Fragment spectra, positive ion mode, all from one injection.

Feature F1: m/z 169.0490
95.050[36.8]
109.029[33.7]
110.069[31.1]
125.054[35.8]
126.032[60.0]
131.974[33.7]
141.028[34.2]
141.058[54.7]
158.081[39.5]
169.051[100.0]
Fragments with one fitting formula: 109.029 C6H5O2+, 95.050 C6H7O+. Eluted at 1.2 min.

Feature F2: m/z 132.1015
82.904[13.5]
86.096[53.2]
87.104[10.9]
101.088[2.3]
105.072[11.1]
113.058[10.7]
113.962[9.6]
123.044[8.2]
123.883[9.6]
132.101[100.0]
Ion C6H14NO2+, likely [M+H]+ of C6H13NO2; structure open. Likely class: Carboxylic acids and derivatives. Estimated probability 0.78. Eluted at 1.5 min.
Assigned peaks: 132.101: C6H14NO2+ precursor; 86.096: C5H12N+
Candidates for C6H13NO2 [M+H]+, with the chance of each: 0.13 Isoleucine, CCC(C)C(N)C(=O)O; 0.04 Leucine, CC(C)CC(N)C(=O)O; 0.83 other

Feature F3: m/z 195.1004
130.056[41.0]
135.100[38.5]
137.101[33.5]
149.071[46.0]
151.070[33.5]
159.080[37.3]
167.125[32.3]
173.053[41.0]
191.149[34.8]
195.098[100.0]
Unknown. Eluted at 1.9 min.

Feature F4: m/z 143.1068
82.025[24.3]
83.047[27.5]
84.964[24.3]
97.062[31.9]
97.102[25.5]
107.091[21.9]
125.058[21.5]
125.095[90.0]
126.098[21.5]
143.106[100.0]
Ion formula C8H15O2+; adduct and structure open. Eluted at 1.9 min.

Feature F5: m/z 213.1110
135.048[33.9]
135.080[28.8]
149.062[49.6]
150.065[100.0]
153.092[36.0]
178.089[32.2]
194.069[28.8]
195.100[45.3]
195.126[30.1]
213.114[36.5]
Ion formula probably C11H17O4+. This scan alone may not settle the call. Much of the strong signal is not assigned to this ion. Eluted at 1.9 min.

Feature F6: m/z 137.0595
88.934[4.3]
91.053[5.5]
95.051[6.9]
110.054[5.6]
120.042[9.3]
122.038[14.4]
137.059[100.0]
Ion formula probably C8H9O2+. Eluted at 2.1 min.

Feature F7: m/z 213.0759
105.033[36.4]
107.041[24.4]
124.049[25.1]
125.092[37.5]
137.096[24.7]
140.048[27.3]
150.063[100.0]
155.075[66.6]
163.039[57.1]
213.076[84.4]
Ion formula probably C10H13O5+. Much of the strong signal is not assigned to this ion. Eluted at 2.2 min.

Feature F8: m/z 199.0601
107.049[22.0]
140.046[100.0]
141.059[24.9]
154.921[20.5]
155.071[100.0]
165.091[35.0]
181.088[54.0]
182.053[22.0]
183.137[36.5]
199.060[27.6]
Ion formula C9H11O5+; adduct and structure open. Much of the strong signal is not assigned to this ion. Eluted at 2.4 min.

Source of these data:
Sample origin: Homo sapiens
Mass spectrometer: maXis
Preparation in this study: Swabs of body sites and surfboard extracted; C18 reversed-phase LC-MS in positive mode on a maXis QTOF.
Material: surfboard surface swab
Method: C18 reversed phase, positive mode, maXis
Data set: Surferbiome Ireland
Keywords: surfer, american gut
